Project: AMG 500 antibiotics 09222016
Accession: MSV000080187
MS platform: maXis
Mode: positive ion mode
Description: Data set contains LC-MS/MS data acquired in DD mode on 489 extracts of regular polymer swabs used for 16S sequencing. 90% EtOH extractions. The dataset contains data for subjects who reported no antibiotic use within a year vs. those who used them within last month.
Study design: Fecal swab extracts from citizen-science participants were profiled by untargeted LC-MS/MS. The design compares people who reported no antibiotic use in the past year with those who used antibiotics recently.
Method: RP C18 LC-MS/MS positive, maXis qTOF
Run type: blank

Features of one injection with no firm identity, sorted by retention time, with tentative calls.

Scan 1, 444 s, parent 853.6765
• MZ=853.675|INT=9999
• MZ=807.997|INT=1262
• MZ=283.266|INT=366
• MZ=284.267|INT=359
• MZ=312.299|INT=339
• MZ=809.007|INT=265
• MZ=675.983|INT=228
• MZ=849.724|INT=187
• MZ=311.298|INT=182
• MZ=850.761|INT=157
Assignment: Tentative composition C48H94NaO10+. Another ion of the same compound would help confirm this.

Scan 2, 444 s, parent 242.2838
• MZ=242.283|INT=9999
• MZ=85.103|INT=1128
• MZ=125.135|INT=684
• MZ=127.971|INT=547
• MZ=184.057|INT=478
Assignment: Tentative composition C16H36N+. This scan alone may not settle the call.

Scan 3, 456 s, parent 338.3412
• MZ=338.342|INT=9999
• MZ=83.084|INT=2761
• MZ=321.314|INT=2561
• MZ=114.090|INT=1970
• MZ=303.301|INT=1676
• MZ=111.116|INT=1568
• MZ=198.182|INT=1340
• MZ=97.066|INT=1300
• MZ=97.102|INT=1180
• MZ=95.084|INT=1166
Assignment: The ion is C22H44NO+. This scan alone may not settle the call.

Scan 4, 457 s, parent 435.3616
• MZ=98.984|INT=9999 H4O4P+
• MZ=116.994|INT=2780
• MZ=100.991|INT=807
• MZ=198.021|INT=654
• MZ=85.100|INT=612 C6H13+
• MZ=82.987|INT=431
• MZ=165.090|INT=431
• MZ=433.292|INT=403
• MZ=197.098|INT=389
• MZ=198.992|INT=389
Assignment: C24H52O4P+; most likely C24H51O4P as [M+H]+. No structure assigned. Confidence 0.88.
Candidates for C24H51O4P [M+H]+, with the chance of each: Tris(2-ethylhexyl)phosphate, CCCCC(CC)COP(=O)(OCC(CC)CCCC)OCC(CC)CCCC, p=30% | dodecyl dihexyl phosphate, CCCCCCCCCCCCOP(=O)(OCCCCCC)OCCCCCC, p=5% | not listed, p=65%

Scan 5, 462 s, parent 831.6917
• MZ=311.295|INT=9999 C20H39O2+
• MZ=283.263|INT=8017 C18H35O2+
• MZ=312.299|INT=2335
• MZ=284.266|INT=1355
• MZ=264.270|INT=460
Assignment: Tentative composition C48H95O10+. Another ion of the same compound would help confirm this. Confidence 0.83.

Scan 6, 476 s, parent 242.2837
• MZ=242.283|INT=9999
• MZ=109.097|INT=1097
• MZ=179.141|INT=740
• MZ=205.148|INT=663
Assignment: The ion is C16H36N+.

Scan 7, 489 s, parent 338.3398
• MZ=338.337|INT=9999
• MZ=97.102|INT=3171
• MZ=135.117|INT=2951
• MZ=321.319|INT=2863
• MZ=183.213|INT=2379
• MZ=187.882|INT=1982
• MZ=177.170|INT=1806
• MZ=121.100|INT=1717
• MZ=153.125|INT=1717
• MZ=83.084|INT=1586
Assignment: No annotation.

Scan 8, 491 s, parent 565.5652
• MZ=282.280|INT=9999 C18H36NO+
• MZ=310.310|INT=8520 C20H40NO+
• MZ=565.566|INT=8373 C36H73N2O2+ (precursor)
• MZ=299.305|INT=4614 C18H39N2O+
• MZ=327.337|INT=4060 C20H43N2O+
• MZ=281.293|INT=2048
• MZ=283.280|INT=1864
• MZ=309.324|INT=1576
• MZ=311.307|INT=1250 C19H39N2O+
• MZ=300.313|INT=880
Assignment: Likely N-[2-(hexadecanoylamino)ethyl]octadecanamide, CCCCCCCCCCCCCCCCCC(=O)NCCNC(=O)CCCCCCCCCCCCCCC or a close isomer (C36H72N2O2, [M+H]+). Confidence 0.72.
Candidates for C36H72N2O2 [M+H]+, with the chance of each: N-[2-(hexadecanoylamino)ethyl]octadecanamide, CCCCCCCCCCCCCCCCCC(=O)NCCNC(=O)CCCCCCCCCCCCCCC, p=72% | not listed, p=28%

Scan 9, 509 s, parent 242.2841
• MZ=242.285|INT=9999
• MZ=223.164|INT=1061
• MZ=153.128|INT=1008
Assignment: The ion is C16H36N+. This scan alone may not settle the call.

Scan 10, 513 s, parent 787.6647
• MZ=283.263|INT=9999 C18H35O2+
• MZ=311.295|INT=9125 C20H39O2+
• MZ=312.298|INT=2040
• MZ=284.267|INT=1937
• MZ=117.092|INT=450
Assignment: [M+H]+ of C46H90O9; a weak lead is CCCCCCCCCCCCCCCCCC(=O)OCCOCCOCCOCCOCCOCCOC(=O)CCCCCCCCCCCCCCC or something close to it. Confidence 0.65.
Candidates for C46H90O9 [M+H]+, with the chance of each: CCCCCCCCCCCCCCCCCC(=O)OCCOCCOCCOCCOCCOCCOC(=O)CCCCCCCCCCCCCCC, p=65% | not listed, p=35%

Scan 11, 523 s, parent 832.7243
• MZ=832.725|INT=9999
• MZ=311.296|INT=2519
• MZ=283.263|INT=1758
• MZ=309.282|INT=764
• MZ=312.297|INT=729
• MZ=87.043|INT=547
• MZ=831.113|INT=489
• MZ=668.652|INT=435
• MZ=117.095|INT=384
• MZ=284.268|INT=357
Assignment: Unknown.

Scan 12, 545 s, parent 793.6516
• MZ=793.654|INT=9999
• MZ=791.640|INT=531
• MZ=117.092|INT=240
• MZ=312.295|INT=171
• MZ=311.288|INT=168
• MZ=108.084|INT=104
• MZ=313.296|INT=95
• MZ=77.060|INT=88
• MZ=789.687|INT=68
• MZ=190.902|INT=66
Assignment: Not annotated.

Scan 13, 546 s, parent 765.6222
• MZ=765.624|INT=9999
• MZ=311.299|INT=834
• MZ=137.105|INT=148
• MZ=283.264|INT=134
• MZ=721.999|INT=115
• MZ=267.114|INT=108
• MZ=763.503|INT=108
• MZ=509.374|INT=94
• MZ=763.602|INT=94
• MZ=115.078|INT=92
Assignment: Tentative composition C44H86NaO8+. Another ion of the same compound would help confirm this.

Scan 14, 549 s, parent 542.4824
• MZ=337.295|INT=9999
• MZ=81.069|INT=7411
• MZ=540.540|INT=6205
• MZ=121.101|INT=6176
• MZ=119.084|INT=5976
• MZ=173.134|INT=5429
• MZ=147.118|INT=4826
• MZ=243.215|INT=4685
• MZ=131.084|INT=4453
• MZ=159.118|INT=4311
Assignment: Not annotated.

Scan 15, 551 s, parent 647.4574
• MZ=647.458|INT=9999 C42H64O3P+ (precursor)
• MZ=347.180|INT=3452 C27H23+
• MZ=147.116|INT=2697 C11H15+
• MZ=291.118|INT=1774 C23H15+
• MZ=235.052|INT=993 C12H12O3P+
• MZ=441.294|INT=742
• MZ=348.182|INT=505
• MZ=264.270|INT=474
• MZ=189.161|INT=397
• MZ=591.390|INT=348
Assignment: [M+H]+ of C42H63O3P; best candidate, uncertain: Irgafos 168, CC(C)(C)c1ccc(OP(Oc2ccc(C(C)(C)C)cc2C(C)(C)C)Oc2ccc(C(C)(C)C)cc2C(C)(C)C)c(C(C)(C)C)c1. Confidence 0.66.
Candidates for C42H63O3P [M+H]+, with the chance of each: Irgafos 168, CC(C)(C)c1ccc(OP(Oc2ccc(C(C)(C)C)cc2C(C)(C)C)Oc2ccc(C(C)(C)C)cc2C(C)(C)C)c(C(C)(C)C)c1, p=66% | tris[2-tert-butyl-4-(2-methylpropyl)phenyl] phosphite, CC(C)Cc1ccc(OP(Oc2ccc(CC(C)C)cc2C(C)(C)C)Oc2ccc(CC(C)C)cc2C(C)(C)C)c(C(C)(C)C)c1, p=3% | not listed, p=31%
